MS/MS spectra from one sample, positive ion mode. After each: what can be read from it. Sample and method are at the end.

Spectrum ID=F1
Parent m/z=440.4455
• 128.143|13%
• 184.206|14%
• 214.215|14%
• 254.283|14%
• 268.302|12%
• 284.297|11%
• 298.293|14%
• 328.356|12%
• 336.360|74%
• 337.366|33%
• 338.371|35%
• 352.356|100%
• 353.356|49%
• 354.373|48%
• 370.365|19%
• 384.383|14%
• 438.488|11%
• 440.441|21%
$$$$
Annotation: Tentative composition C28H58NO2+. Eluted at 609 s.

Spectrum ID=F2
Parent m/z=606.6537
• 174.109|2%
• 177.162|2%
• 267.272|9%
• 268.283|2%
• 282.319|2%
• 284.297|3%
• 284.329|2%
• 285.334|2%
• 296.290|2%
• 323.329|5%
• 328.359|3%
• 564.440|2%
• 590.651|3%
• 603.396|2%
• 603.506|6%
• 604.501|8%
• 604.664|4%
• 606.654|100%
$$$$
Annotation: Reads as siloxane background ion. A better scan would help confirm this. Estimated probability 0.93. Eluted at 609 s.

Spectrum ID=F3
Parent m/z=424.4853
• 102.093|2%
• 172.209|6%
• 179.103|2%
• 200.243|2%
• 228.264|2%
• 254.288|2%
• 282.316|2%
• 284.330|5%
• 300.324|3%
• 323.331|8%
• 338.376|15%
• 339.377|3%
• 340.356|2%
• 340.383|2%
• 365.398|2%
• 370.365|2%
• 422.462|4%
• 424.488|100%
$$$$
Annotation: Tentative composition C29H62N+. A better scan would help confirm this. Eluted at 609 s.

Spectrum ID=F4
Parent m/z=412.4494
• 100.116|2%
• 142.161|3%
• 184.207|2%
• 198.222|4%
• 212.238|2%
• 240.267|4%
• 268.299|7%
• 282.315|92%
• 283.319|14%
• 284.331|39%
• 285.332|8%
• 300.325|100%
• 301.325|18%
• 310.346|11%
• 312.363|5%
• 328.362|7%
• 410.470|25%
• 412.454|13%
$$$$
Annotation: Tentative composition C27H58NO+. A better scan would help confirm this. Eluted at 610 s.

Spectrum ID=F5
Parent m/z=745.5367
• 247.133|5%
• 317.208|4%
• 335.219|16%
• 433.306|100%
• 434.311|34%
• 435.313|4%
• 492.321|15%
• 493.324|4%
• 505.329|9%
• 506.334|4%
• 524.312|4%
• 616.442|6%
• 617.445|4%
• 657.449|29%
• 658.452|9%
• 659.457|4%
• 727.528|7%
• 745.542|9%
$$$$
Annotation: Tentative formulas, best first: C43H73N2O8+ 0.58. The first would be C43H72N2O8 as [M+H]+. Under C43H73N2O8+: fragments: 727.528 C43H71N2O7+, 657.449 C38H61N2O7+, 505.329 C28H45N2O6+, 433.306 C25H41N2O4+, 335.219 C15H31N2O6+, 317.208 C15H29N2O5+, 247.133 C15H19O3+. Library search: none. Eluted at 610 s.

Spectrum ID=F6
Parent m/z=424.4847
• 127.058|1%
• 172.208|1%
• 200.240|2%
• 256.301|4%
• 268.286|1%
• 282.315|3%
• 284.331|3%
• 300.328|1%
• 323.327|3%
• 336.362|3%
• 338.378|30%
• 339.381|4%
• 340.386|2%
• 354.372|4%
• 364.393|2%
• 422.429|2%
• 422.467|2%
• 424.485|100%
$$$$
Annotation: Tentative formulas, best first: C29H62N+ 0.18. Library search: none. Eluted at 611 s.

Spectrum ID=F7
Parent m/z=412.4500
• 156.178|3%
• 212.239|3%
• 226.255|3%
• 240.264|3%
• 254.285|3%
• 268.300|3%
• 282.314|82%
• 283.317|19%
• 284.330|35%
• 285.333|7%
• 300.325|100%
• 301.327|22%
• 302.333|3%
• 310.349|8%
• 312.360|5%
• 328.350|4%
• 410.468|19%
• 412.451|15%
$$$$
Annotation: Composition C27H58NO+; not identified further. A better scan would help confirm this. Eluted at 611 s.

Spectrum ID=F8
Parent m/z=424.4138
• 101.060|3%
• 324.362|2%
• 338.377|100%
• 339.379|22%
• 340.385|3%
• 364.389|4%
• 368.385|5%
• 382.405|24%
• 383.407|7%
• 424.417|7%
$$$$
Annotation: Tentative composition C27H54NO2+. A better scan would help confirm this. Estimated probability 0.70. Eluted at 618 s.
Assigned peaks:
- 338.377 C23H48N+ (C4H6O2 lost)
- 382.405 C25H52NO+ (C2H2O lost)
- 424.417 precursor

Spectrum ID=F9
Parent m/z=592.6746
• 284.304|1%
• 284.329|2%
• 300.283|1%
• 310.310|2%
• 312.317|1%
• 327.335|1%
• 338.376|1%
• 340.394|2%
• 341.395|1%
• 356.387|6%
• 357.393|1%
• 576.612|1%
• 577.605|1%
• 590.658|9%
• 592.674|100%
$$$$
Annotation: Tentative composition C41H86N+. A better scan would help confirm this. Eluted at 620 s.

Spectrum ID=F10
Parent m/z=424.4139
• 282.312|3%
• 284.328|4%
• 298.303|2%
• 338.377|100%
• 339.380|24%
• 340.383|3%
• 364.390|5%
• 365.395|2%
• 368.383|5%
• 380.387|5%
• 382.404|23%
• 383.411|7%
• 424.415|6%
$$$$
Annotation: Tentative composition C27H54NO2+. A better scan would help confirm this. Eluted at 621 s.

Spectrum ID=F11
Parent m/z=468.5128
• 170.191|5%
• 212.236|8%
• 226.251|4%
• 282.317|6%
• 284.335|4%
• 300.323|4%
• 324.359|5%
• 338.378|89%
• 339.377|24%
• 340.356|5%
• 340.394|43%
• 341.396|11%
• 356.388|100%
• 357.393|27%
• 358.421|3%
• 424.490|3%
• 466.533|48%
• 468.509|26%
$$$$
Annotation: Tentative composition C31H66NO+. Estimated probability 0.52. Eluted at 621 s.
Assigned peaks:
- 170.191 C11H24N+
- 282.317 C19H40N+
- 338.378 C23H48N+
- 340.356 C22H46NO+
- 340.394 C23H50N+
- 356.388 C23H50NO+

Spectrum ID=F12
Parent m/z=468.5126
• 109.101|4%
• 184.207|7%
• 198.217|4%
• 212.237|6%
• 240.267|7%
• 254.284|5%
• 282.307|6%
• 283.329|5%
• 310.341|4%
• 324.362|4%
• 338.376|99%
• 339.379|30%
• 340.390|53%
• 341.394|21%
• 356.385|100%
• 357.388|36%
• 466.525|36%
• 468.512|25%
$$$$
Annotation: Tentative composition C31H66NO+. Much of the strong signal is not assigned to this ion. Eluted at 622 s.

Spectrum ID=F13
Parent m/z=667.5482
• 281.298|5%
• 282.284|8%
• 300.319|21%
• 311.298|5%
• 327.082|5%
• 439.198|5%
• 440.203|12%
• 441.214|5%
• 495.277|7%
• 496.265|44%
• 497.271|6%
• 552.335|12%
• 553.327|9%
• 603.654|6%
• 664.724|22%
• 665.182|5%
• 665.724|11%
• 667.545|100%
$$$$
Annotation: Formula: undetermined. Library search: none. Eluted at 623 s.

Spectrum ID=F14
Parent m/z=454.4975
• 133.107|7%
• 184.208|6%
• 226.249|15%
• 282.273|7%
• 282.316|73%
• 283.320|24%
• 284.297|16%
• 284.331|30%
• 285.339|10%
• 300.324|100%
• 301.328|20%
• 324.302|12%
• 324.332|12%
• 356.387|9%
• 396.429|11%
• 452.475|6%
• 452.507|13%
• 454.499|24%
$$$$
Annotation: Tentative composition C30H64NO+. Eluted at 624 s.

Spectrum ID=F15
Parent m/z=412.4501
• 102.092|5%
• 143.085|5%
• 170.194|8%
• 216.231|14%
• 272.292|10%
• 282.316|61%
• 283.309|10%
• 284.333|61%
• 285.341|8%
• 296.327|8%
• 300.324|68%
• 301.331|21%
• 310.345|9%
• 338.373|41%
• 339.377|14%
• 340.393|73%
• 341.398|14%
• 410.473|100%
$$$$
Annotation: Tentative composition C27H58NO+. A better scan would help confirm this. Eluted at 625 s.

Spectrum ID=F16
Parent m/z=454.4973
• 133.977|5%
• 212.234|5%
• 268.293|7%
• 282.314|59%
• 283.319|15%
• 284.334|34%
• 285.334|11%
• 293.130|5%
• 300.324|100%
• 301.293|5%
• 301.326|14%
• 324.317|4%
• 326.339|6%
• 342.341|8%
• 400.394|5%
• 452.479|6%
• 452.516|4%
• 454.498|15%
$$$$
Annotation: Tentative composition C30H64NO+. A better scan would help confirm this. Eluted at 626 s.

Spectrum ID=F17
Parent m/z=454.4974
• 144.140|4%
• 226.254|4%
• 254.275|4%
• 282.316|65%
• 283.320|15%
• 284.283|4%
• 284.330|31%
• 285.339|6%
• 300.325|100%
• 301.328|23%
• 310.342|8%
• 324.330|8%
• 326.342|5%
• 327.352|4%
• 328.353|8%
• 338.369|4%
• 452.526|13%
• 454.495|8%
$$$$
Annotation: Tentative composition C30H64NO+. A better scan would help confirm this. Eluted at 627 s.

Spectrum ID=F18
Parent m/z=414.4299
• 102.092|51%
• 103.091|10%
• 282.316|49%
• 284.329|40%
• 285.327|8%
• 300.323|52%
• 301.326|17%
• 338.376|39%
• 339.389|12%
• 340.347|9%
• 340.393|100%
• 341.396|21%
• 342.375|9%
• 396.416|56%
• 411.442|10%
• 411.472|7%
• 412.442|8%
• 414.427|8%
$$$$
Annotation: Composition C26H56NO2+; not identified further. Eluted at 629 s.

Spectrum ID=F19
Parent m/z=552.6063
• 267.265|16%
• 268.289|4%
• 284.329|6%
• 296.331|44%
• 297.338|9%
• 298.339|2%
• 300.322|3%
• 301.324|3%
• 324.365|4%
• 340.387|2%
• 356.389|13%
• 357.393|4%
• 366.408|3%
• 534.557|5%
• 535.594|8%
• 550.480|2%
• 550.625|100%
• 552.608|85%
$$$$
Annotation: Tentative composition C37H78NO+. Eluted at 630 s.

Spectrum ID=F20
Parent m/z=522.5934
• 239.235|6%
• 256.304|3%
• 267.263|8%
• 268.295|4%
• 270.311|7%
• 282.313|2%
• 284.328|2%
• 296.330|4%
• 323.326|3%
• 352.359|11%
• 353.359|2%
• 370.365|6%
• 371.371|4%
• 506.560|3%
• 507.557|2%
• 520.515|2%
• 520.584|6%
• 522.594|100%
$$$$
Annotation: Formula: undetermined. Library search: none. Eluted at 631 s.

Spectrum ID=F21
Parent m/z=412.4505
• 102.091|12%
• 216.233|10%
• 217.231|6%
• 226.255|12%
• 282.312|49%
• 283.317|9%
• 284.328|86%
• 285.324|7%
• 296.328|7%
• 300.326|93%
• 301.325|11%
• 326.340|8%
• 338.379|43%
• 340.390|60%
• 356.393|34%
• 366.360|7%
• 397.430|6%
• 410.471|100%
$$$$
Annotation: Composition C27H58NO+; not identified further. A better scan would help confirm this. Much of the strong signal is not assigned to this ion. Eluted at 632 s.

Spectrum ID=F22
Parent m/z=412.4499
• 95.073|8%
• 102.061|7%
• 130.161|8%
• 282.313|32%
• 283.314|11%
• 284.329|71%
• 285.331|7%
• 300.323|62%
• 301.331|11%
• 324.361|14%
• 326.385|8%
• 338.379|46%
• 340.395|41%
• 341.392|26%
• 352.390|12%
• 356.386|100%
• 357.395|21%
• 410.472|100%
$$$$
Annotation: Tentative composition C27H58NO+. A better scan would help confirm this. Eluted at 635 s.

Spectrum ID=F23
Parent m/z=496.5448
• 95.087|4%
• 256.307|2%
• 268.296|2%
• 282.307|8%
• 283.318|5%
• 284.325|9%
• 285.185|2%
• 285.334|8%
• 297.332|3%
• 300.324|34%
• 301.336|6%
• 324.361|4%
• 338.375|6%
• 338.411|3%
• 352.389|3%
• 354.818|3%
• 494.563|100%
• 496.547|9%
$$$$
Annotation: Tentative composition C33H70NO+. A better scan would help confirm this. Much of the strong signal is not assigned to this ion. Eluted at 641 s.

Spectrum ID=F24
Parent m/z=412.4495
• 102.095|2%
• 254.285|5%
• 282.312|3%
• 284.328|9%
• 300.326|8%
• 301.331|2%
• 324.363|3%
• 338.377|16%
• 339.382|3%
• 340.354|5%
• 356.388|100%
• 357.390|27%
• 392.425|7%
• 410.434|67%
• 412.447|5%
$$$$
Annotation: Tentative composition C27H58NO+. Estimated probability 0.66. Eluted at 641 s.
Assigned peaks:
- 254.285 C17H36N+
- 300.326 C19H42NO+
- 338.377 C23H48N+ (C4H10O lost)
- 356.388 C23H50NO+ (C4H8 lost)

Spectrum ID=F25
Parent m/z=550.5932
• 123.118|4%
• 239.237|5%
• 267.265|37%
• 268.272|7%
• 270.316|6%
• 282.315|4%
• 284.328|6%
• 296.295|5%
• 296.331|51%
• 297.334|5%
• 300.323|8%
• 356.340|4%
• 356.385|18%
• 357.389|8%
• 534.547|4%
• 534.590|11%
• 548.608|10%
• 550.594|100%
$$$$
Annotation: Tentative composition C37H76NO+. A better scan would help confirm this. Eluted at 643 s.

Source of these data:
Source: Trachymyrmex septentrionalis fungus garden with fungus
Instrument: maXis
This injection: strain: JKS1884; material: fungus garden; extract: dichloromethane-methanol 2:1; method: C18 reverse phase, ESI positive, maXis Q-TOF
Data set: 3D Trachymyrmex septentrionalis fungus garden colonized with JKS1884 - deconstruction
